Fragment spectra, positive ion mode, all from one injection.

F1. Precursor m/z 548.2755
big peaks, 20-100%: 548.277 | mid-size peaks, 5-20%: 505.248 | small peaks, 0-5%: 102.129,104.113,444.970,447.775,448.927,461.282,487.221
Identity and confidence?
Best ion formula, uncertain: C27H44NNaO7P+. Another ion of the same compound would help confirm this. It comes off at 134 s.

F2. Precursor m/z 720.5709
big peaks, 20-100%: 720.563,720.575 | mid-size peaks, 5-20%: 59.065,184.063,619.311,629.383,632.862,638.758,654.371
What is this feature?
Best ion formula, uncertain: C39H80N2O7P+. The selected precursor is its M+1 isotope peak. It comes off at 415 s.

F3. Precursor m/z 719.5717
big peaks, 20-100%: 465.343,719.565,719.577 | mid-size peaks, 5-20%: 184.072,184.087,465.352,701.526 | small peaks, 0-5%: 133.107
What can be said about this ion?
Best ion formula, uncertain: C39H80N2O7P+. A better scan would help confirm this. (p = 0.72). It comes off at 421 s.
Peak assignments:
  m/z 184.072 C5H15NO4P+
  m/z 465.343 C23H50N2O5P+
  m/z 719.565 precursor
  m/z 719.577 precursor

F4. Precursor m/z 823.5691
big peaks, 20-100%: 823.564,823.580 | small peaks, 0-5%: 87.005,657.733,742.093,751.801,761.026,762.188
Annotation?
Best ion formula, uncertain: C46H81NO9P+. The selected precursor is its M+1 isotope peak. It comes off at 437 s.

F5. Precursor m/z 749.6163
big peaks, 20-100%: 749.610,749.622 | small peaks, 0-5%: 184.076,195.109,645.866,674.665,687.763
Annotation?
Likely the lipid PC O-33:1 (C41H82NO7P, [M+NH4]+). It comes off at 731 s.

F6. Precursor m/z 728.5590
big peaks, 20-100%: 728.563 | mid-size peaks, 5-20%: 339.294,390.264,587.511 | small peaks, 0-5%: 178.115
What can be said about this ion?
Likely the lipid PE O-36:3 (C41H78NO7P, [M+H]+). (p = 0.85). It comes off at 738 s.
Peak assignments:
  m/z 390.264 C23H36NO4+
  m/z 728.563 precursor

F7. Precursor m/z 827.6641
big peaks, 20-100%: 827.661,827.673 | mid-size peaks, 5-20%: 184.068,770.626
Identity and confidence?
Best ion formula, uncertain: C47H92N2O7P+. A better scan would help confirm this. (p = 0.80). It comes off at 743 s.

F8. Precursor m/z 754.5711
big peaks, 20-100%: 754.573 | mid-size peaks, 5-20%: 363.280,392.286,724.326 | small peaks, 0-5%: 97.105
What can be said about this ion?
Best ion formula, uncertain: C43H81NO7P+. (p = 0.74). It comes off at 802 s.

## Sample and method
Source: Homo sapiens
Preparation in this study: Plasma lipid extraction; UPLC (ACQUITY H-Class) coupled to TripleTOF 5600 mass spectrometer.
This injection: material: plasma; clinical group: cervical intraepithelial neoplasia grade 1
Study: Comparable plasma lipid changes in patients with high-grade cervical intraepithelial neoplasia and patients with cervical cancer
